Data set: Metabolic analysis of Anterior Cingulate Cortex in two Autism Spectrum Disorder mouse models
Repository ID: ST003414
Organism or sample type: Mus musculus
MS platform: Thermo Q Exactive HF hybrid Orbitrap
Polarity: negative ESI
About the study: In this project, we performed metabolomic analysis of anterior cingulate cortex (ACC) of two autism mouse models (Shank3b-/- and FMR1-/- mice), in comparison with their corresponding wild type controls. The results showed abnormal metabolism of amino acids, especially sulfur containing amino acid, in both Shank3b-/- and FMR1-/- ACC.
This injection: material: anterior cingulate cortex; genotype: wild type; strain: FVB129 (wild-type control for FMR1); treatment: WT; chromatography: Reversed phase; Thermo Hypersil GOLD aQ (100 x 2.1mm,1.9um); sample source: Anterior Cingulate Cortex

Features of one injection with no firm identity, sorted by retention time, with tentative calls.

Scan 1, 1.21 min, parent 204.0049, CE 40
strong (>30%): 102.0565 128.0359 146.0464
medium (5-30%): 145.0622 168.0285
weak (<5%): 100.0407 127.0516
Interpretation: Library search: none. Formula: undetermined. Neutral losses: HCl to 168.0285.

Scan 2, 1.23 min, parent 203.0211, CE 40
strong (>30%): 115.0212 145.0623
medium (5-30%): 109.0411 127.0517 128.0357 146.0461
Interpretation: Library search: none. Formula: undetermined.

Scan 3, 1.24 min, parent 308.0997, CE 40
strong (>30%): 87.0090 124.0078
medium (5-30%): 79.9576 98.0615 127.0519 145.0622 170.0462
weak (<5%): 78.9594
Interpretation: The ion is C11H18NO9-. Some main peaks are unassigned, so the spectrum may be mixed. The spectrum may be mixed.

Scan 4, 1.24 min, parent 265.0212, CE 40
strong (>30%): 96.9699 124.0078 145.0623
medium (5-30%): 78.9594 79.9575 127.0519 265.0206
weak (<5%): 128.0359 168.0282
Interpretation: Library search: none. Formula: undetermined.

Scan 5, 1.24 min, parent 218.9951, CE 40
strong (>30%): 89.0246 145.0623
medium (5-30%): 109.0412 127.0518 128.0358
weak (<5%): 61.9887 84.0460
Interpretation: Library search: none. Formula: undetermined.

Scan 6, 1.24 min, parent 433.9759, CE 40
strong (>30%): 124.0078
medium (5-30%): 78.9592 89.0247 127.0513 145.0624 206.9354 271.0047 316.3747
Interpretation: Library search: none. Formula: undetermined.

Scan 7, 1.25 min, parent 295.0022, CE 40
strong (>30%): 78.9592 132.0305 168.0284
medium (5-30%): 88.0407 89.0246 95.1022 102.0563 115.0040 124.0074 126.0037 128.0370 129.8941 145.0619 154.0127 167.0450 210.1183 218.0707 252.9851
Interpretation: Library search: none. Formula: undetermined.

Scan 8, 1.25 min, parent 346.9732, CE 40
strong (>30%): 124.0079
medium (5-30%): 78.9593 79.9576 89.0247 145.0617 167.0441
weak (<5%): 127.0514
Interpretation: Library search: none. Tentative formulas, best first: C11H5ClFN2O8- (55% of fragment height).

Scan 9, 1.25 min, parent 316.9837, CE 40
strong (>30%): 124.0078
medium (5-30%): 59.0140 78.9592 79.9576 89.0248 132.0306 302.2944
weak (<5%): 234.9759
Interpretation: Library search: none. Tentative formulas, best first: C11H10ClN2O3S2- (73% of fragment height).

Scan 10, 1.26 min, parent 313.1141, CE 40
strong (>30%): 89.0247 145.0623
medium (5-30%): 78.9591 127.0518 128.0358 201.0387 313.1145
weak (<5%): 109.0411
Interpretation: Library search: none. Formula: undetermined.

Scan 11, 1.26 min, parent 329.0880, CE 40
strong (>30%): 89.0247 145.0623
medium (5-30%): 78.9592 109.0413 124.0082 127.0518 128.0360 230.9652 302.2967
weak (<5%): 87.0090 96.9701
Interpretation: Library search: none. Tentative formulas, best first: C8H18N4O8P- (76% of fragment height). The spectrum may be mixed.

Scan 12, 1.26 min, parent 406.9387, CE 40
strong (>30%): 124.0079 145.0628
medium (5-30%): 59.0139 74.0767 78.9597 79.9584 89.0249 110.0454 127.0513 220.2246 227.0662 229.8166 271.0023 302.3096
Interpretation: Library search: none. Formula: undetermined. The spectrum may be mixed.

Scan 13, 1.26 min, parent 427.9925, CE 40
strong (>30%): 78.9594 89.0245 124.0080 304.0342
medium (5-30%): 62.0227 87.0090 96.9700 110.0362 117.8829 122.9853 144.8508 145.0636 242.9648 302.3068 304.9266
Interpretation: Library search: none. Formula: undetermined.

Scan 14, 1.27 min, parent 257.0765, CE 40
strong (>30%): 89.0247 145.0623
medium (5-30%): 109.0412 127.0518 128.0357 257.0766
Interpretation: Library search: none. Formula: undetermined.

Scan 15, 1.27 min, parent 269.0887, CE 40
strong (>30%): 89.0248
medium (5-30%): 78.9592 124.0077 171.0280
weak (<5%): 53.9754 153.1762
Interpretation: Best ion formula, uncertain: C9H17O9-.
Peaks:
- 89.0248 C3H5O3-

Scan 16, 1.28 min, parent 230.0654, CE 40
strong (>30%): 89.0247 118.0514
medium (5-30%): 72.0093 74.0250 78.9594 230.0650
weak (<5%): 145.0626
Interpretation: Best ion formula, uncertain: C7H11F3NO4-. This ion alone may not settle the call.
Peaks:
- 72.0093 C2H2NO2-
- 74.0250 C2H4NO2-
- 89.0247 C3H5O3-
- 118.0514 C4H8NO3-
- 230.0650 C7H11F3NO4- (precursor)
